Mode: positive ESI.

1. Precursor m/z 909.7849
Vs [50-100%]:
57.070 [C4H9+] 69.070 [C5H9+] 81.070 [C6H9+] 83.086 [C6H11+] 95.086 [C7H11+] 909.786 [C57H106NaO6+ precursor]
S [20-50%]:
55.055 [C4H7+] 67.055 [C5H7+] 71.086 [C5H11+] 85.101 [C6H13+] 97.101 [C7H13+] 109.101 [C8H13+] 111.118 121.102 [C9H13+] 135.118 605.550 625.514 [C39H70NaO4+] 627.532 628.547 [C41H72O4+•]
M [5-20%]:
93.071 [C7H9+] 96.090 107.086 [C8H11+] 123.118 149.134 265.256 603.546 [C41H72NaO+] 606.566 626.526
Call: Best ion formula, uncertain: C57H106NaO6+. It comes off at 7.4 min.

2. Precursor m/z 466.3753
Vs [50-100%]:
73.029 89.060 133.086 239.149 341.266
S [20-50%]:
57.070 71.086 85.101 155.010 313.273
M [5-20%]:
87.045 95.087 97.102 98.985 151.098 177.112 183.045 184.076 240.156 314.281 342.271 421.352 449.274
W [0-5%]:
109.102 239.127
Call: Neutral losses: CH3NO to 421.352. Fragments with one fitting formula: 97.102 C7H13+, 95.087 C7H11+, 89.060 C4H9O2+, 87.045 C4H7O2+, 85.101 C6H13+, 73.029 C3H5O2+, 71.086 C5H11+, 57.070 C4H9+. Candidate ion formulas, none certain: C24H52NO7+ (score 0.11, explains 73%). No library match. It comes off at 5.7 min.

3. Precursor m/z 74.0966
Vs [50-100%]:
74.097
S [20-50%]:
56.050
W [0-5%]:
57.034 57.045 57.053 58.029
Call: Best ion formula, uncertain: C4H12N+. It comes off at 5.7 min.

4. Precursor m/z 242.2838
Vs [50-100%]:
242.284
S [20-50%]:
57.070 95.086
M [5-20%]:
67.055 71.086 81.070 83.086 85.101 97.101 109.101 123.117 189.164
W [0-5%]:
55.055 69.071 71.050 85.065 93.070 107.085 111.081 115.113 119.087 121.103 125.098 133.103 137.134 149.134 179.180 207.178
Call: Ion formula C16H36N+; adduct and structure open. It comes off at 4.9 min.

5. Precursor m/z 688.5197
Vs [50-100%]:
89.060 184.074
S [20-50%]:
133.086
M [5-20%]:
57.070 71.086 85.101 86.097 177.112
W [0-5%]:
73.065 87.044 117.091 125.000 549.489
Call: Fragments with one fitting formula: 89.060 C4H9O2+, 86.097 C5H12N+, 85.101 C6H13+, 71.086 C5H11+, 57.070 C4H9+. Formula: undetermined. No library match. It comes off at 5.5 min.

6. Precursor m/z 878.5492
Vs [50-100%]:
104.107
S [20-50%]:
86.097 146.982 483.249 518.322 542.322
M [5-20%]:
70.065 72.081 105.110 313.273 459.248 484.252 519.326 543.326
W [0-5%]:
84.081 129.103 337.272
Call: Fragments with one fitting formula: 104.107 C5H14NO+, 86.097 C5H12N+, 72.081 C4H10N+, 70.065 C4H8N+. Formula: undetermined. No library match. It comes off at 5.1 min.

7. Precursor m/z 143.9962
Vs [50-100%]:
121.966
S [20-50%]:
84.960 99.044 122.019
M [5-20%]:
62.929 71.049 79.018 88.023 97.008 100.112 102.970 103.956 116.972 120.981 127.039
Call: Fragments with one fitting formula: 79.018 C5H3O+. Formula: undetermined. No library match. It comes off at 4.7 min.

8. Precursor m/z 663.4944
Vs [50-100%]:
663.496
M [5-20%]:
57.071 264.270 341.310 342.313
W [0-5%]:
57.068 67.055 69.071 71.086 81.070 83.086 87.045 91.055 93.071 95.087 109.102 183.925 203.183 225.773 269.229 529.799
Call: Fragments with one fitting formula: 109.102 C8H13+, 95.087 C7H11+, 93.071 C7H9+, 91.055 C7H7+, 87.045 C4H7O2+, 83.086 C6H11+, 81.070 C6H9+, 71.086 C5H11+, 69.071 C5H9+, 67.055 C5H7+, 57.071 C4H9+. Formula: undetermined. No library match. It comes off at 7.4 min.

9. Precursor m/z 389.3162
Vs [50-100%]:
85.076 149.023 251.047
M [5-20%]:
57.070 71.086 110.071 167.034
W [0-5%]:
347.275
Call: Fragments with one fitting formula: 85.076 C4H9N2+, 71.086 C5H11+, 57.070 C4H9+. Formula: undetermined. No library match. It comes off at 5.7 min.

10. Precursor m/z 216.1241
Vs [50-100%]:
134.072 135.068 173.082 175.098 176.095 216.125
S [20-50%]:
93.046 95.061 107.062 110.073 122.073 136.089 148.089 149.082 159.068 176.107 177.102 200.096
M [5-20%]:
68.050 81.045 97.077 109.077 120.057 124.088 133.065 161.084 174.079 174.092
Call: Best ion formula, uncertain: C11H14N5+. The call may need more than this one scan. It comes off at 6.0 min.

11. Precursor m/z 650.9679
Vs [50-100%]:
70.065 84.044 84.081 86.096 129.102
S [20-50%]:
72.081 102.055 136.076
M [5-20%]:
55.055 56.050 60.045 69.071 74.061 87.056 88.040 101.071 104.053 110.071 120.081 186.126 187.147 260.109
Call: Fragments with one fitting formula: 120.081 C8H10N+, 102.055 C4H8NO2+, 101.071 C4H9N2O+, 88.040 C3H6NO2+, 87.056 C3H7N2O+, 86.096 C5H12N+, 84.081 C5H10N+, 84.044 C4H6NO+, 74.061 C3H8NO+, 72.081 C4H10N+, 70.065 C4H8N+, 69.071 C5H9+, 60.045 C2H6NO+, 56.050 C3H6N+, 55.055 C4H7+. Formula: undetermined. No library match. It comes off at 3.2 min.

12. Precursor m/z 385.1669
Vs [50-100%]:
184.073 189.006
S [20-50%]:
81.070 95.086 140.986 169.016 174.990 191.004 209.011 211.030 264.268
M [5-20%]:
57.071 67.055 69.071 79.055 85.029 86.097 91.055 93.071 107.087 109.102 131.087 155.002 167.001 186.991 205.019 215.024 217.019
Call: Fragments with one fitting formula: 95.086 C7H11+, 93.071 C7H9+, 91.055 C7H7+, 86.097 C5H12N+, 85.029 C4H5O2+, 81.070 C6H9+, 79.055 C6H7+, 69.071 C5H9+, 67.055 C5H7+, 57.071 C4H9+. Formula: undetermined. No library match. It comes off at 5.7 min.

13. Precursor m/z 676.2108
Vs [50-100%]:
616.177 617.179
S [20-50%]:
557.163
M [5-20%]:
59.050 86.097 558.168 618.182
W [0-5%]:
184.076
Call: Fragments with one fitting formula: 86.097 C5H12N+, 59.050 C3H7O+. Formula: undetermined. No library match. It comes off at 4.8 min.

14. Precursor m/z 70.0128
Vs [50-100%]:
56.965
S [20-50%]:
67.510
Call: Likely inorganic or metal-containing ion. (p = 0.80). It comes off at 8.2 min.

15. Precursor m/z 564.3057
Vs [50-100%]:
104.107 [C5H14NO+]
S [20-50%]:
184.073 505.233 [C25H39NaO7P+ (loss of C3H9N)]
M [5-20%]:
86.096 [C5H12N+] 105.110 146.982 [C2H5NaO4P+] 506.237 564.306 [C28H48NNaO7P+ precursor]
Call: A weak lead: LPC 20:5, C28H48NO7P, [M+Na]+. (p = 0.54). It comes off at 5.0 min.

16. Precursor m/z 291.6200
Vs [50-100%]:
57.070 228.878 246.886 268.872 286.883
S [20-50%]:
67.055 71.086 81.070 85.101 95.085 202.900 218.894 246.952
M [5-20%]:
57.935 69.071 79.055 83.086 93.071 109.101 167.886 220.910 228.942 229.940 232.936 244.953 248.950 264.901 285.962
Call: Likely inorganic or metal-containing ion. (p = 0.80). It comes off at 7.8 min.

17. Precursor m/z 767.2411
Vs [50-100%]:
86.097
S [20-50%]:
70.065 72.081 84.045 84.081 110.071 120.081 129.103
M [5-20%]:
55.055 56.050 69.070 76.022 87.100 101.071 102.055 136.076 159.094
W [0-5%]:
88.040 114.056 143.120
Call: Fragments with one fitting formula: 120.081 C8H10N+, 102.055 C4H8NO2+, 101.071 C4H9N2O+, 86.097 C5H12N+, 84.081 C5H10N+, 84.045 C4H6NO+, 72.081 C4H10N+, 70.065 C4H8N+, 69.070 C5H9+, 56.050 C3H6N+, 55.055 C4H7+. Formula: undetermined. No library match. It comes off at 4.3 min.

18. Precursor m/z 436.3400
Vs [50-100%]:
149.024 [C8H5O3+]
M [5-20%]:
71.086 [C5H11+] 167.036 275.861 301.079
Call: C26H46NO4+; most likely C26H42O4 as [M+NH4]+. No structure assigned. (p = 0.93). It comes off at 9.0 min.
Chance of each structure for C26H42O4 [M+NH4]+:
Dinonyl phthalate, CCCCCCCCCOC(=O)c1ccccc1C(=O)OCCCCCCCCC: 11%
Octyl decyl phthalate, CCCCCCCCCCOC(=O)c1ccccc1C(=O)OCCCCCCCC: 5%
1-O-heptyl 2-O-undecyl benzene-1,2-dicarboxylate, CCCCCCCCCCCOC(=O)c1ccccc1C(=O)OCCCCCCC: 4%
bis(2-ethylheptyl) benzene-1,2-dicarboxylate, CCCCCC(CC)COC(=O)c1ccccc1C(=O)OCC(CC)CCCCC: 3%
other: 77%

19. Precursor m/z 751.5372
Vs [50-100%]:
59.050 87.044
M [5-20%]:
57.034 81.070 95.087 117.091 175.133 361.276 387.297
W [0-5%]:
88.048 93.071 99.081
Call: Fragments with one fitting formula: 95.087 C7H11+, 87.044 C4H7O2+, 81.070 C6H9+, 59.050 C3H7O+, 57.034 C3H5O+. Formula: undetermined. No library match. It comes off at 6.3 min.

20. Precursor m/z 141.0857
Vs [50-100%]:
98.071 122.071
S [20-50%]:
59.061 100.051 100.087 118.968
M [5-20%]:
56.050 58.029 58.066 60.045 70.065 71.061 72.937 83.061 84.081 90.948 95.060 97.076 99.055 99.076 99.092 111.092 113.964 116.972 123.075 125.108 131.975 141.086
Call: C6H10N3O+; most likely C6H9N3O as [M+H]+. No structure assigned. What was isolated is the M+1 isotope of that ion. (p = 0.75). It comes off at 6.0 min.

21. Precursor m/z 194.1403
Vs [50-100%]:
85.076 [C4H9N2+] 110.072 [C5H8N3+ (loss of C4H8N2)] 111.092 [C6H11N2+ (loss of C3H5N3)] 112.087 [C5H10N3+ (loss of C4H6N2)] 136.087 [C7H10N3+ (loss of C2H6N2)] 149.082 [C7H9N4+ (loss of C2H7N)] 151.100 153.114 [C7H13N4+ (loss of C2H3N)] 177.114 194.140 [C9H16N5+ precursor]
S [20-50%]:
59.061 [C2H7N2+] 70.066 [C4H8N+] 81.046 [C4H5N2+] 83.061 [C4H7N2+] 95.061 [C5H7N2+ (loss of C4H9N3)] 97.077 [C5H9N2+ (loss of C4H7N3)] 98.072 [C4H8N3+ (loss of C5H8N2)] 108.057 [C5H6N3+ (loss of C4H10N2)] 109.077 111.080 122.071 [C6H8N3+ (loss of C3H8N2)] 123.068 124.087 [C6H10N3+ (loss of C3H6N2)] 135.046 138.104 150.104 152.120 153.079
Call: Best ion formula, uncertain: C9H16N5+. (p = 0.57). It comes off at 7.5 min.

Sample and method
Organism: Mus musculus
Mass spectrometer: Q-Exactive
Preparation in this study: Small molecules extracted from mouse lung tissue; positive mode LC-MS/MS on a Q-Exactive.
Run details: method: positive mode LC-MS/MS, Q-Exactive; treatment: air control; time: 4 weeks; setting: On counter; latitude and longitude as deposited: 32.84 N, 117.26 W; material: lung tissue; genotype: LDLR knockout; medium: high-fat diet
Data set: Mouse Lung Tissue Extract
